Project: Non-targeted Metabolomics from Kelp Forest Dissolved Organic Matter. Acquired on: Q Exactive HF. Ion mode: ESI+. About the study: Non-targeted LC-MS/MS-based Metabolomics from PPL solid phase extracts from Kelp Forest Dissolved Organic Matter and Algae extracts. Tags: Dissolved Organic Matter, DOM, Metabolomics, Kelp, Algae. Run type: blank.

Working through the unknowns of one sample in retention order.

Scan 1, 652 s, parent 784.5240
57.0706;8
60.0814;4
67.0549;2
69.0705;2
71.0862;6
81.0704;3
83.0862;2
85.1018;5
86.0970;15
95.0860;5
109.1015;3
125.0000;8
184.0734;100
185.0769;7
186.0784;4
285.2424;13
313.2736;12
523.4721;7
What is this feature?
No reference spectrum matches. No confident formula.

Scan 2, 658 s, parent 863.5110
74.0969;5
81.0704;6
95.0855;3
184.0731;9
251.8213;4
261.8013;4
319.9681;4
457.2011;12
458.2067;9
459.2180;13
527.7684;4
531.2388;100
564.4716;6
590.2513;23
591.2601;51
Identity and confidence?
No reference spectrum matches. No confident formula.

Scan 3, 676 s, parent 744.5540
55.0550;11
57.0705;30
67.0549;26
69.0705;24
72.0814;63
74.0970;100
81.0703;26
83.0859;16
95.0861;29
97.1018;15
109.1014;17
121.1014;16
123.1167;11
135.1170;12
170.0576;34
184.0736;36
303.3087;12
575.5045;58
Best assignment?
Likely formula C41H78NO8P ([M+H]+, ion C41H79NO8P+).
Ranked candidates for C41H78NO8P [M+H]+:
  CCCCCC=CCC=CCCCCCCCC(=O)OCC(COP(=O)(O)OCCN(C)C)OC(=O)CCCCCCCCCCCCCCC (0.13)
  CCCCCC=CCC=CCCCCCCCCCC(=O)OCC(COP(=O)(O)OCCN(C)C)OC(=O)CCCCCCCCCCCCC (0.11)
  CCCCCC=CCC=CCCCCCCCCCC(=O)OC(COC(=O)CCCCCCCCCCCCC)COP(=O)(O)OCCN(C)C (0.09)
  CCCCCC=CCC=CCCCCCCCC(=O)OC(COC(=O)CCCCCCCCCCCCCCC)COP(=O)(O)OCCN(C)C (0.05)
  something else (0.62)
Peaks:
  575.5045 C37H67O4+
  184.0736 C5H15NO4P+
  170.0576 C4H13NO4P+
  135.1170 C10H15+
  123.1167 C9H15+
  121.1014 C9H13+
  109.1014 C8H13+
  97.1018 C7H13+
  95.0861 C7H11+
  83.0859 C6H11+
  81.0703 C6H9+
  74.0970 C4H12N+
  72.0814 C4H10N+
  69.0705 C5H9+
  67.0549 C5H7+
  57.0705 C4H9+
  55.0550 C4H7+
